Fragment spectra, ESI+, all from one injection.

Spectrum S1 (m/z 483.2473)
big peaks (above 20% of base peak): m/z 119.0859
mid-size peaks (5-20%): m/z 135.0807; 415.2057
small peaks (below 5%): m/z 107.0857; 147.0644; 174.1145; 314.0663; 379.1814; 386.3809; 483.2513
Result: No annotation. Observed at 0.8 min.

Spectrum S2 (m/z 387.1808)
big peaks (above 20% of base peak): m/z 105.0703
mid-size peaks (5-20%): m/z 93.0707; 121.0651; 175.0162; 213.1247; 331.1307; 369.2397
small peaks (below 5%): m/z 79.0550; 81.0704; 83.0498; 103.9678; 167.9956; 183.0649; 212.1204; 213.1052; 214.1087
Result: [M+H]+ of C22H26O6; best candidate, uncertain: Cc1ccc(C2OC3COC(c4ccc(C)cc4)OC3C(C(O)CO)O2)cc1. Observed at 0.8 min.
Chance of each structure for C22H26O6 [M+H]+: Cc1ccc(C2OC3COC(c4ccc(C)cc4)OC3C(C(O)CO)O2)cc1 62%; Cc1ccccc1C1OC2COC(c3ccccc3C)OC2C(C(O)CO)O1 3%; none of these 35%
Peaks: 93.0707 C7H9+; 105.0703 C8H9+; 121.0651 C8H9O+

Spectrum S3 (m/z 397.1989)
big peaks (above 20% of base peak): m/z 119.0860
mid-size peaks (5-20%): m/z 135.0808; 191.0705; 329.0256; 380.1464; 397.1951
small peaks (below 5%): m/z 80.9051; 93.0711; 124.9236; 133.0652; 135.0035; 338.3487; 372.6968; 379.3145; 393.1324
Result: Tentative formulas, best first: C17H34O8P+, score 0.45. Observed at 0.8 min.

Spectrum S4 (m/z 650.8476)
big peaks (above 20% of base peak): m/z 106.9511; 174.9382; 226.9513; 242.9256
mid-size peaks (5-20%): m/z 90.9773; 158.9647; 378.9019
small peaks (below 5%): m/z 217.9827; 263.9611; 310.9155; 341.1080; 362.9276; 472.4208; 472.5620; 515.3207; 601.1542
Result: Reads as inorganic or metal-containing ion. Observed at 1.1 min.

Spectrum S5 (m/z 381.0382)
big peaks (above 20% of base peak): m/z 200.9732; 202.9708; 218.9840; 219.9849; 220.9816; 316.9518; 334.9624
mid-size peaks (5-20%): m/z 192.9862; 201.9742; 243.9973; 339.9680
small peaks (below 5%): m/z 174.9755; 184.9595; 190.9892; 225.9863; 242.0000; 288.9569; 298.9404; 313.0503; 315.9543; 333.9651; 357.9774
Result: Reads as inorganic or metal-containing ion. Observed at 1.1 min.

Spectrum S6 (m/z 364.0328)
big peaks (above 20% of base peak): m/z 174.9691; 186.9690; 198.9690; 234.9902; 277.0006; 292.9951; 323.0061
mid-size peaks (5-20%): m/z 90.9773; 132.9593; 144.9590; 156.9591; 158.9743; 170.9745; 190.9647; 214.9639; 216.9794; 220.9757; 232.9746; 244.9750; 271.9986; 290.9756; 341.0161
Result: Tentative formulas, best first: C10H17NNaO8P2+, score 0.16. Neutral losses: C5H7NO3 to 234.9902. Observed at 1.2 min.

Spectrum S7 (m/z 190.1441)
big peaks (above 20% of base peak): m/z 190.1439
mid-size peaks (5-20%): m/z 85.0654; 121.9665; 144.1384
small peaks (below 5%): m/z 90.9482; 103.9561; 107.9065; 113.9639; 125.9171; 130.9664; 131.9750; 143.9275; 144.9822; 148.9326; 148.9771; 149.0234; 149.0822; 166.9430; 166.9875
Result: The ion is C9H20NO3+. Observed at 1.2 min.

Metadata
Species: Stachytarpheta cayennensis
Instrument: Q Exactive
Sample: latitude and longitude as deposited: 21.64 N, 158.07 W; method: C18 reverse phase, positive mode, Q Exactive; extract: methanol-water (4:1); material: plant
Dataset: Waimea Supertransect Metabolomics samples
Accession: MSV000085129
